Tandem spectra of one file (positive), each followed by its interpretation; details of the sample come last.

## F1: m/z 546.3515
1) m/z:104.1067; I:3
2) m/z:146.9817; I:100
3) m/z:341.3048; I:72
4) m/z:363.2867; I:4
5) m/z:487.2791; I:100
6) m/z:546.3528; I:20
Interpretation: Likely the lipid LPC 18:0 (C26H54NO7P, [M+Na]+). (p = 0.74). Retention time: 8.6 min.
Assigned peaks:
146.9817 = C2H5NaO4P+
341.3048 = C21H41O3+
487.2791 = C23H45NaO7P+ (C3H9N lost)
546.3528 = precursor

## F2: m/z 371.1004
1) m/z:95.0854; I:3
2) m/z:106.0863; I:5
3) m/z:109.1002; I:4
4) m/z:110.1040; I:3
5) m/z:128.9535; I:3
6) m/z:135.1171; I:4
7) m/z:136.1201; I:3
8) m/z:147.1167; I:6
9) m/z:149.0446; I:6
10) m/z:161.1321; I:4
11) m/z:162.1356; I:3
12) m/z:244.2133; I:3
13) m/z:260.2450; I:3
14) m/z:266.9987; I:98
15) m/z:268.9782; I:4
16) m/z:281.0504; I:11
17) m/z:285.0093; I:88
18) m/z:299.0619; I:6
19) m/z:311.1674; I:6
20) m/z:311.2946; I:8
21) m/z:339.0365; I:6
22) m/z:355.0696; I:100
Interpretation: By mass alone: 147.1167 C11H15+, 106.0863 C4H12NO2+. No formula scored well. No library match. Retention time: 8.7 min.

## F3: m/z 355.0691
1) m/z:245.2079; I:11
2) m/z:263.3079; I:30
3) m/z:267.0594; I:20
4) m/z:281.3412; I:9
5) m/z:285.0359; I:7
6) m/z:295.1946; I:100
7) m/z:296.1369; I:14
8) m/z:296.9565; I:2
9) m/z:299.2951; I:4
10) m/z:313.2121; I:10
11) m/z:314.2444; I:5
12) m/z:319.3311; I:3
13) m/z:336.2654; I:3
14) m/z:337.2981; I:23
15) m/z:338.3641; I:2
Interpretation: Reads as siloxane background ion. A better scan would help confirm this. (p = 0.93). Retention time: 8.7 min.

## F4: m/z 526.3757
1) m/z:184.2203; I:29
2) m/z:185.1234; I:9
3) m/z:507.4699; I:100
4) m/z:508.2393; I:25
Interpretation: Tentative composition C26H55NO7P+. The selected precursor is its M+2 isotope peak. Retention time: 9.0 min.

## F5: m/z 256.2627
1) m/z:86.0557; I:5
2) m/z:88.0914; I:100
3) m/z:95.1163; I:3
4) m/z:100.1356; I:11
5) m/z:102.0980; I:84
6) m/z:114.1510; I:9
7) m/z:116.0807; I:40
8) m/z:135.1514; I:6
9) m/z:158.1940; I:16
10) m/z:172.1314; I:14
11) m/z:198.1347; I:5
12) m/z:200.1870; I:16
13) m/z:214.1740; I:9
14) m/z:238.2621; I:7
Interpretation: Tentative composition C16H34NO+. A better scan would help confirm this. Retention time: 9.0 min.

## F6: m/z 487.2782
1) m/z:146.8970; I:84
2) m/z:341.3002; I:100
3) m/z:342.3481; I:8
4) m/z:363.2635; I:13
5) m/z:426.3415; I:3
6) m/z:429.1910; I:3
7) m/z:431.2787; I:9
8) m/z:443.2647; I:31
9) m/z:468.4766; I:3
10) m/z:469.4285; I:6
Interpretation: Tentative composition C23H45NaO7P+. A better scan would help confirm this. Retention time: 9.1 min.

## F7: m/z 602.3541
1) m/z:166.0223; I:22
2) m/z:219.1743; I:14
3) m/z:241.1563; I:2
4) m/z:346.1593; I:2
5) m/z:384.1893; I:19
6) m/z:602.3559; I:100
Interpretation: [M+Na]+ of C34H49N3O5, probably Cn1c(=O)n(Cc2cc(C(C)(C)C)c(O)c(C(C)(C)C)c2)c(=O)n(Cc2cc(C(C)(C)C)c(O)c(C(C)(C)C)c2)c1=O. (p = 0.77). Retention time: 9.2 min.
Chance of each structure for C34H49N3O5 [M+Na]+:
0.77 Cn1c(=O)n(Cc2cc(C(C)(C)C)c(O)c(C(C)(C)C)c2)c(=O)n(Cc2cc(C(C)(C)C)c(O)c(C(C)(C)C)c2)c1=O
0.23 none of these
Assigned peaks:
166.0223 = C4H5N3NaO3+
219.1743 = C15H23O+ (*Cc1cc(C(C)(C)C)c(O)c(C(C)(C)C)c1)
241.1563 = C15H22NaO+
384.1893 = C19H27N3NaO4+
602.3559 = precursor

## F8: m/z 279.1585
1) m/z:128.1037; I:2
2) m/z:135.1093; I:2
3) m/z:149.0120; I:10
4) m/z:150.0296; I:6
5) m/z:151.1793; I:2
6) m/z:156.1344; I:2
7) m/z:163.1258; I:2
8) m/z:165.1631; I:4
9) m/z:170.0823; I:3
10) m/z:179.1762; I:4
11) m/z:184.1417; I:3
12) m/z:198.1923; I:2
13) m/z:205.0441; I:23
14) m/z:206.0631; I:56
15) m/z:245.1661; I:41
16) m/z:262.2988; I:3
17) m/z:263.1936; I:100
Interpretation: Composition C16H23O4+; not identified further. A better scan would help confirm this. Much of the strong signal is not assigned to this ion. Retention time: 9.3 min.

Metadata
Species: Homo sapiens
Extract: modified Folch chloroform/methanol
Material: plasma
Method: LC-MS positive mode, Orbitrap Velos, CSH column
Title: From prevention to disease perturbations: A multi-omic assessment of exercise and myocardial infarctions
